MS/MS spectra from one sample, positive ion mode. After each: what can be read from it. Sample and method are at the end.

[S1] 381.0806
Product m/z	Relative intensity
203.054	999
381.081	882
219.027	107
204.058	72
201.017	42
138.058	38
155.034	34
C15H18NaO10+; most likely C15H18O10 as [M+Na]+. No structure assigned. A better scan would help confirm this. (p = 0.72). RT = 15 s.
Peak formulas, by exact mass: 381.081 C15H18NaO10+ (precursor) | 219.027 C9H8NaO5+ | 203.054 C6H12NaO6+ | 201.017 C9H6NaO4+

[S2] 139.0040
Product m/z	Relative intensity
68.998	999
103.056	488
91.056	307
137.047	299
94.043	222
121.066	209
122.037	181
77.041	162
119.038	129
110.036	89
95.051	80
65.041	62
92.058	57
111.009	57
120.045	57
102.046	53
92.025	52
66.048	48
The ion is C6H3O4+. A better scan would help confirm this. Much of the strong signal is not assigned to this ion. RT = 23 s

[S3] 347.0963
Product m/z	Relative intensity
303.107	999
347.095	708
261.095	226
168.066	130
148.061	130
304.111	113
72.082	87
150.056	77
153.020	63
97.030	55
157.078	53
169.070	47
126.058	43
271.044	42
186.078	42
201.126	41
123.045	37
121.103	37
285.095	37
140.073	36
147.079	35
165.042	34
C12H20NaO10+; most likely C12H20O10 as [M+Na]+. No structure assigned. A better scan would help confirm this. (p = 0.86). RT = 28 s.
Peak formulas, by exact mass: 347.095 C12H20NaO10+ (precursor) | 303.107 C11H20NaO8+ loss of CO2 | 271.044 C9H12NaO8+ loss of C3H8O2 | 261.095 C9H18NaO7+ loss of C3H2O3 | 153.020 C7H5O4+ | 97.030 C5H5O2+

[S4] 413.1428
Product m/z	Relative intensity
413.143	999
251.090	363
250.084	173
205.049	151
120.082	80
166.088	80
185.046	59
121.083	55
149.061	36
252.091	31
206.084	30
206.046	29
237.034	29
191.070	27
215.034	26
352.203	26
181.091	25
Mass differences fit C6H10O5 to 251.090. RT = 33 s

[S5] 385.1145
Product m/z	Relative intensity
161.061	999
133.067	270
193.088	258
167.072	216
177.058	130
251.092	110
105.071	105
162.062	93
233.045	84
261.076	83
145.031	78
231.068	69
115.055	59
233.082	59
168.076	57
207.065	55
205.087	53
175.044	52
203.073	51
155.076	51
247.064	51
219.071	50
C17H21O10+; most likely C17H20O10 as [M+H]+. No structure assigned. (p = 0.90). RT = 42 s.
Peak formulas, by exact mass: 261.076 C14H13O5+ | 251.092 C13H15O5+ | 247.064 C13H11O5+ | 233.082 C13H13O4+ | 233.045 C12H9O5+ | 231.068 C13H11O4+ | 205.087 C12H13O3+ | 203.073 C12H11O3+ | 193.088 C11H13O3+ | 177.058 C10H9O3+ | 167.072 C9H11O3+ | 161.061 C10H9O2+ | 145.031 C9H5O2+ | 133.067 C9H9O+ | 115.055 C9H7+ | 105.071 C8H9+

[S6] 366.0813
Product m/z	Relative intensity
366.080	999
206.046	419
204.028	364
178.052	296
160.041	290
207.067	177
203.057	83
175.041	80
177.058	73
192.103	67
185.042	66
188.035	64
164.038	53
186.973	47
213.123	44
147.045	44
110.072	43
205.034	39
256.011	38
Mass differences fit C6H10O5 to 204.028. Candidate ion formulas, none certain: C14H17NNaO9+, score 0.58; C16H16NO9+, score 0.17. The first would be C14H17NO9 as [M+Na]+. Under C14H17NNaO9+: peaks explained: 207.067 C11H11O4+, 204.028 C8H7NNaO4+, 203.057 C8H11O6+, 185.042 C6H10NaO5+, 178.052 C9H8NO3+, 175.041 C10H7O3+, 164.038 C8H6NO3+, 160.041 C9H6NO2+. RT = 51 s

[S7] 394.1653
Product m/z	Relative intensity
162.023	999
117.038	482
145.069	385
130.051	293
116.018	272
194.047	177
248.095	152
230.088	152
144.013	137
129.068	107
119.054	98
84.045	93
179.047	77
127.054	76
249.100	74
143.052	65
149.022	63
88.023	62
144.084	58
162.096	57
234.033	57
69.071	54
Tentatively NC(CCC(=O)NC(CSCCCCCO)C(=O)NCC(=O)O)C(=O)O or a related isomer (C15H27N3O7S, [M+H]+). (p = 0.51). RT = 72 s.
Peak formulas, by exact mass: 230.088 C10H16NO3S+ | 194.047 C9H8NO4+ | 179.047 C8H7N2O3+ | 162.096 C7H16NOS+ | 162.023 C5H8NO3S+ | 149.022 C3H5N2O5+ | 145.069 C7H13OS+ | 144.084 C7H14NS+ | 144.013 C5H6NO2S+ | 130.051 C5H8NO3+ | 129.068 C5H9N2O2+ | 127.054 C10H7+ | 119.054 C5H11OS+ | 117.038 C5H9OS+ | 116.018 C4H6NOS+ | 88.023 C3H6NS+ | 84.045 C4H6NO+ | 69.071 C5H9+
Structure candidates for C15H27N3O7S [M+H]+, most likely first: NC(CCC(=O)NC(CSCCCCCO)C(=O)NCC(=O)O)C(=O)O: 0.28 | CCCC(O)CSCC(NC(=O)CCC(N)C(=O)O)C(=O)NCC(=O)O: 0.14 | CC(C)(CCO)SCC(NC(=O)CCC(N)C(=O)O)C(=O)NCC(=O)O: 0.04 | other: 0.54

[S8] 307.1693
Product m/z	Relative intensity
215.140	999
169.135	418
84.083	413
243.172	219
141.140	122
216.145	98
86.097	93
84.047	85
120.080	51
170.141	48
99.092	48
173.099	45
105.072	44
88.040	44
By mass alone: 141.140 C8H17N2+, 86.097 C5H12N+, 84.083 C5H10N+. Candidate ion formulas, none certain: C13H27N2O4S+, score 0.20. RT = 73 s

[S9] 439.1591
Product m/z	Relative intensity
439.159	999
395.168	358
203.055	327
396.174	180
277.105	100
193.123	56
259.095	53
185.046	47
Tentative composition C19H28NaO10+. (p = 0.73). RT = 84 s.
Peak formulas, by exact mass: 439.159 C19H28NaO10+ (precursor) | 395.168 C18H28NaO8+ loss of CO2 | 277.105 C13H18NaO5+ | 259.095 C13H16NaO4+ | 203.055 C6H12NaO6+ | 185.046 C8H9O5+

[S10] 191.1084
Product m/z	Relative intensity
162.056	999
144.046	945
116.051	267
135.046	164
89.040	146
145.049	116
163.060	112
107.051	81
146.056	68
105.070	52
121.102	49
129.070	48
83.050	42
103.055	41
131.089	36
Mass differences fit C4H8 to 135.046. By mass alone: 116.051 C8H6N+. RT = 86 s

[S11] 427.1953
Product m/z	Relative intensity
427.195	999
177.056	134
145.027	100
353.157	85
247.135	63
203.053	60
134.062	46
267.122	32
Tentative composition C19H32NaO9+. A better scan would help confirm this. (p = 0.72). RT = 153 s.
Peak formulas, by exact mass: 427.195 C19H32NaO9+ (precursor) | 353.157 C16H26NaO7+ loss of C3H6O2 | 267.122 C12H20NaO5+ | 247.135 C13H20NaO3+ | 145.027 C7H6NaO2+
Structure candidates for C19H32O9 [M+Na]+, most likely first: Breyniaionoside A, CC1CC(=O)CC(C)(C)C1(O)C=CC(CO)OC1OC(CO)C(O)C(O)C1O: 0.11 | Lauroside B, CC(C=CC1(O)C(CO)CC(=O)CC1(C)C)OC1OC(CO)C(O)C(O)C1O: 0.05 | other: 0.84

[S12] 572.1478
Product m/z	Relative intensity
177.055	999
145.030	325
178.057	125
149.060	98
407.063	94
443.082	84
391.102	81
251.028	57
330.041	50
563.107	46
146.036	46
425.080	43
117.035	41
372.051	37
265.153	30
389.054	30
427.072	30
Unknown. RT = 159 s

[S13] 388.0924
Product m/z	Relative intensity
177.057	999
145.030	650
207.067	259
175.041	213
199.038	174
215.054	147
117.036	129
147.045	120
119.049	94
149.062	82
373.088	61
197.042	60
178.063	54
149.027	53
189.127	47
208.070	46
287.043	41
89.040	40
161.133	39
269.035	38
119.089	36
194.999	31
Candidate ion formulas, none certain: C14H19N3O8P+, score 0.39. RT = 159 s

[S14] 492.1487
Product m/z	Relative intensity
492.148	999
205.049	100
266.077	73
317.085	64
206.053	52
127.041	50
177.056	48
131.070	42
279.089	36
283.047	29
C21H27NNaO11+; most likely C21H27NO11 as [M+Na]+. No structure assigned. Another ion of the same compound would help confirm this. (p = 0.79). RT = 164 s.
Peak formulas, by exact mass: 492.148 C21H27NNaO11+ (precursor) | 131.070 C6H11O3+ | 127.041 C6H7O3+

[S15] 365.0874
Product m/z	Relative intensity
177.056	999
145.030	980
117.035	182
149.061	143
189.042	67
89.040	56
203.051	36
By mass alone: 89.040 C7H5+. Candidate ion formulas, none certain: C17H17O9+, score 0.50. RT = 169 s

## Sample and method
Source given for the study: food metagenome
MS platform: maXis
Material: food and beverage
Extract: ethanol
Method: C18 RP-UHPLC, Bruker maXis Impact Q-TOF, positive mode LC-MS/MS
Data set: Global Foodomics dataset 3500
